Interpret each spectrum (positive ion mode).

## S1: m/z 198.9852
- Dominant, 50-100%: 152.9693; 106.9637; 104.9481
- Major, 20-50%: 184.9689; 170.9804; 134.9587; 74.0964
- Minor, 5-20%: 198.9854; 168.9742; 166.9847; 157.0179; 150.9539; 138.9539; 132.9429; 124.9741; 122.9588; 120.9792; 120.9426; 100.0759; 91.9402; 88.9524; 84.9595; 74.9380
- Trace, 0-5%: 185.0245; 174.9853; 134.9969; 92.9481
Reads as inorganic or metal-containing ion. (p = 0.80). RT 8.0 min.

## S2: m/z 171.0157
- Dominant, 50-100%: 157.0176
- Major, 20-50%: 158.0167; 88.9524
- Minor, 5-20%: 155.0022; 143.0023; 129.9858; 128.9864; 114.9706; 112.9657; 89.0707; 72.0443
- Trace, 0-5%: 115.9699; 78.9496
Unknown. RT 8.3 min.

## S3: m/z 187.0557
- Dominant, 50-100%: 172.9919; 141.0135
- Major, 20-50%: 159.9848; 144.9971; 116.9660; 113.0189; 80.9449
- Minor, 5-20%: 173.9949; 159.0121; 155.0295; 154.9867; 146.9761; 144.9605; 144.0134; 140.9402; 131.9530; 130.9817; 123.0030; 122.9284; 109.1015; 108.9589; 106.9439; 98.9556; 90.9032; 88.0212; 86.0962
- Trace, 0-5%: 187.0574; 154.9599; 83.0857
Neutral losses: C2H6O to 141.0135. RT 7.4 min.

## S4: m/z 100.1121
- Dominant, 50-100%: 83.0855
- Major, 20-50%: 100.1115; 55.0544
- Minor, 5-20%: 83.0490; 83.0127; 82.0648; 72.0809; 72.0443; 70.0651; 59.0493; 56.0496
Neutral losses: NH3 to 83.0855, C2H7N to 55.0544. Fragment formulas: 83.0855 C6H11+, 72.0809 C4H10N+, 70.0651 C4H8N+, 56.0496 C3H6N+, 55.0544 C4H7+. [M+H]+ of C6H13N; best candidate, uncertain: Cyclohexylamine, NC1CCCCC1. Class: Organonitrogen compounds. (p = 0.62). RT 7.9 min.
Ranked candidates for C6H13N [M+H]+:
  Cyclohexylamine, NC1CCCCC1, p=62%
  not listed, p=38%

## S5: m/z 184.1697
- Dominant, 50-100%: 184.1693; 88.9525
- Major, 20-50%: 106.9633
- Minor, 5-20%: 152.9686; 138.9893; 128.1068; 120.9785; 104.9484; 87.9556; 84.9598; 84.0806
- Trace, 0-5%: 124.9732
No annotation. RT 8.2 min.

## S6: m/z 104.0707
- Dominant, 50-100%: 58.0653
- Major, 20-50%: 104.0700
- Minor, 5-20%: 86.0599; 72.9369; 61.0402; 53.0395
Neutral losses: CH2O2 to 58.0653. Assigned ions: 86.0599 C4H8NO+, 58.0653 C3H8N+. Likely formula C4H9NO2 ([M+H]+, ion C4H10NO2+). (p = 0.89). RT 8.1 min.
Ranked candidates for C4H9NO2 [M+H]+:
  3-amino-1-hydroxybutan-2-one, CC(N)C(=O)CO, p=26%
  1-amino-1-hydroxybutan-2-one, CCC(=O)C(N)O, p=10%
  1-[hydroxy(methyl)amino]propan-2-one, CC(=O)CN(C)O, p=6%
  N-Ethylglycine, CCNCC(=O)O, p=5%
  not listed, p=53%

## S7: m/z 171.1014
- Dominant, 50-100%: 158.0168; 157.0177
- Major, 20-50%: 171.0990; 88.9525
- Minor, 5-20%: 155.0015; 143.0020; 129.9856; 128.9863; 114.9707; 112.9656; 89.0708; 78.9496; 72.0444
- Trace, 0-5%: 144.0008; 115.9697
Ion formula probably C9H15O3+. This spectrum alone may not be enough to confirm it. Much of the strong signal is not assigned to this ion. RT 6.3 min.

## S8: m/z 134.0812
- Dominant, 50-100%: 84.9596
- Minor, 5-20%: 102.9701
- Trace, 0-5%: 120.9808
Ion formula probably C5H12NO3+. This spectrum alone may not be enough to confirm it. Much of the strong signal is not assigned to this ion. RT 6.8 min.

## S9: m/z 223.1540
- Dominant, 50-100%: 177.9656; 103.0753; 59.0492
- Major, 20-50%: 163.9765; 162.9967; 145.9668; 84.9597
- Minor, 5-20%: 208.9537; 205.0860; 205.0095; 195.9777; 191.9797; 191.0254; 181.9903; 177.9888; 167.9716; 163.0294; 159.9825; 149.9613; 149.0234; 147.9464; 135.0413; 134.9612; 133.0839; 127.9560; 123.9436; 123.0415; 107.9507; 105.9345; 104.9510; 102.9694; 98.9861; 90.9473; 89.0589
Peaks explained: 103.0753 C5H11O2+, 59.0492 C3H7O+. [M+H]+ of C10H22O5; a weak lead is Tetraglyme, COCCOCCOCCOCCOC or something close to it. Much of the strong signal is not assigned to this ion. RT 7.1 min.

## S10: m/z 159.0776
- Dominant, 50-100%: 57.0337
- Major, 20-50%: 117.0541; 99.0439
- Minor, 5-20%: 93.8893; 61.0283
Unassigned. RT 7.5 min.

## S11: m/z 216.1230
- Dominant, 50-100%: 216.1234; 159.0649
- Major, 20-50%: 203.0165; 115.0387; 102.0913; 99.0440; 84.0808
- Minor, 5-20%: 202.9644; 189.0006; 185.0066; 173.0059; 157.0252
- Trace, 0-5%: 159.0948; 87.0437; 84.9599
Neutral losses: C5H8O4 to 84.0808. Ion formula probably C10H18NO4+. This spectrum alone may not be enough to confirm it. (p = 0.82). RT 7.2 min.

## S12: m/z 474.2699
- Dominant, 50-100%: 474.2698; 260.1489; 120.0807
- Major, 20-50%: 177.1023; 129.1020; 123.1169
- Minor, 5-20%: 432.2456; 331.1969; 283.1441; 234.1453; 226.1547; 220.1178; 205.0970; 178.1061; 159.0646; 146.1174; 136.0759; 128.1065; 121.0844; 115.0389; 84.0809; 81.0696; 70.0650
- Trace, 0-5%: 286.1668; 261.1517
No annotation. RT 7.7 min.

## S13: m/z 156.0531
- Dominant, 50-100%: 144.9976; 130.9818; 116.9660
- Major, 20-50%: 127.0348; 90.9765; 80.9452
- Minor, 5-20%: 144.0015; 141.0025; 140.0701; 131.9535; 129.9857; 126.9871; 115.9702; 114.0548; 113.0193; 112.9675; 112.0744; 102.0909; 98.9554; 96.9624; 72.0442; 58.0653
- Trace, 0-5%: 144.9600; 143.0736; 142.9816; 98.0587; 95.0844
No confident match or formula. RT 6.5 min.

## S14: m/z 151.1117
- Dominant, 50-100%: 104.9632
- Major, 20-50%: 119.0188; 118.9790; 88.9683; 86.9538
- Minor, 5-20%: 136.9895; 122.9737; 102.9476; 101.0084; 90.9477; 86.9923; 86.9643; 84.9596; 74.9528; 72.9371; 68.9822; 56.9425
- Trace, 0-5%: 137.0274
Composition C10H15O+; not identified further. Another ion of the same compound would help confirm this. Much of the strong signal is not assigned to this ion. RT 9.3 min.

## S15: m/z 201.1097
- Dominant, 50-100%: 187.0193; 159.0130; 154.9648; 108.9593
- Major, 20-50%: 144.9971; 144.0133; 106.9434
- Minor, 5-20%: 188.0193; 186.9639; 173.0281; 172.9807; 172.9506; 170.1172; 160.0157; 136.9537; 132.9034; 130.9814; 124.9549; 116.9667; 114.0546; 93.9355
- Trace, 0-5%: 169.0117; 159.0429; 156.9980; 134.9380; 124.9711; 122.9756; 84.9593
Not annotated. RT 7.2 min.

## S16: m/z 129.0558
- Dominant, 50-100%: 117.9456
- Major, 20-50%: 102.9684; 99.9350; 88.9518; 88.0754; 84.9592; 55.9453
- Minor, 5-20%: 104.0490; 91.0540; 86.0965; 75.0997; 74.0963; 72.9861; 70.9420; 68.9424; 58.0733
No confident match or formula. RT 8.1 min.

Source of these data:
Organism or sample type: Mus musculus
Mass spectrometer: Q Exactive HF
Study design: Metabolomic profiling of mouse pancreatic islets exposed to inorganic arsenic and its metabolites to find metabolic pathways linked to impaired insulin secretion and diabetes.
Material: pancreatic islets
Title: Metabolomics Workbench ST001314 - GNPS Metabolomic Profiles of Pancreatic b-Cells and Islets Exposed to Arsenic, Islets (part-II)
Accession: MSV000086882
